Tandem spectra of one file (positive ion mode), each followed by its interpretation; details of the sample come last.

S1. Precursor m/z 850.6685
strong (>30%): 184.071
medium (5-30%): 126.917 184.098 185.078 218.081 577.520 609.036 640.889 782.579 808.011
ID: Best ion formula, uncertain: C50H93NO7P+. Elutes at 465 s.

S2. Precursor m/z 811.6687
strong (>30%): 184.072
medium (5-30%): 146.979 185.074 207.995 625.524 [C33H74N2O6P+] 629.548 630.559 630.659 [C43H84NO+] 753.544 811.674 [C47H92N2O6P+ (precursor)]
ID: Probably SM 42:3;O2, C47H91N2O6P, as [M+H]+. Estimated probability 0.84. Elutes at 452 s.

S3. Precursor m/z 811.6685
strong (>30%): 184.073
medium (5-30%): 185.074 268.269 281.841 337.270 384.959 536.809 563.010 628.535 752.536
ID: Probably SM 42:2;O3, C47H93N2O7P, as [M+H-H2O]+. Elutes at 407 s.

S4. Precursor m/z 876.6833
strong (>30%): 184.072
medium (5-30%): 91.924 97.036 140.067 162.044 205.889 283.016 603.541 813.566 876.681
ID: Best ion formula, uncertain: C52H95NO7P+. This scan alone may not settle the call. Elutes at 482 s.

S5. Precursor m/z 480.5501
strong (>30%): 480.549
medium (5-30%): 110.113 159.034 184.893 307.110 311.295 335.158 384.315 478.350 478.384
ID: Best ion formula, uncertain: C33H70N+. This scan alone may not settle the call. Some main peaks are unassigned, so the spectrum may be mixed. Elutes at 578 s.

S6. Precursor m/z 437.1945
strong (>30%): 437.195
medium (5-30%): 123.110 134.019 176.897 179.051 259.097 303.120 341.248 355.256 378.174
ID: Best ion formula, uncertain: C24H30NaO6+. This scan alone may not settle the call. Elutes at 355 s.

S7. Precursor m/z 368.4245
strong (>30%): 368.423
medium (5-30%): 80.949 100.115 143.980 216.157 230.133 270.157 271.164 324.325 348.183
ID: Best ion formula, uncertain: C25H54N+. This scan alone may not settle the call. Elutes at 632 s.

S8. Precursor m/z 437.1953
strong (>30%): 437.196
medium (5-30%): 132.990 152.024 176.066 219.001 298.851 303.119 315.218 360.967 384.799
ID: Best ion formula, uncertain: C24H30NaO6+. This scan alone may not settle the call. Elutes at 354 s.

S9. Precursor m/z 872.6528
strong (>30%): 184.073
medium (5-30%): 86.097 [C5H12N+] 352.885 475.354 751.519 753.607 810.642 811.599 [C50H84O6P+] 813.602 [C49H84NO6P+•] 872.652 [C52H91NO7P+ (precursor)]
ID: Best ion formula, uncertain: C52H91NO7P+. Likely class: Glycerophospholipids. Estimated probability 0.74. Elutes at 540 s.

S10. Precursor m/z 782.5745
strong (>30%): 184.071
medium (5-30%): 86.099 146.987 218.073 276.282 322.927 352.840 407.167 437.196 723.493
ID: Best ion formula, uncertain: C44H81NO8P+. This scan alone may not settle the call. Elutes at 412 s.

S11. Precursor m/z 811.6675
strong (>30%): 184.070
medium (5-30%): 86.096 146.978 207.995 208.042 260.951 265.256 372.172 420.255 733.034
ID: Best ion formula, uncertain: C47H92N2O6P+. Elutes at 400 s.

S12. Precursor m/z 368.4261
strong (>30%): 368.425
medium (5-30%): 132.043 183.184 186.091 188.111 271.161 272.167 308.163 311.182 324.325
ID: Best ion formula, uncertain: C25H54N+. This scan alone may not settle the call. Elutes at 599 s.

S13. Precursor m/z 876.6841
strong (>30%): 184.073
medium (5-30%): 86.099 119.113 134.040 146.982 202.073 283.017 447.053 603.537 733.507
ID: Tentatively the lipid PC O-44:6 (C52H94NO7P, [M+H]+). Elutes at 474 s.

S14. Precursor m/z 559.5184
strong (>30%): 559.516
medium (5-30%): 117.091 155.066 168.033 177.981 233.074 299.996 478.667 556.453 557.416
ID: The ion is C34H68N2NaO2+. This ion alone may not settle the call. Some main peaks are unassigned, so the spectrum may be mixed. Elutes at 620 s.

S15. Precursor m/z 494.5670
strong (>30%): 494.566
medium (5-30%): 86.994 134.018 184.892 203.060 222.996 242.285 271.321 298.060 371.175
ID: Best ion formula, uncertain: C34H72N+. This scan alone may not settle the call. Elutes at 625 s.

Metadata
Source: Homo sapiens
MS platform: maXis
Material: mouth rinse
Method: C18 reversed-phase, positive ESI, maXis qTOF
Title: Cross Sectional CF Sputum Samples
Tags: cystic fibrosis, sputum
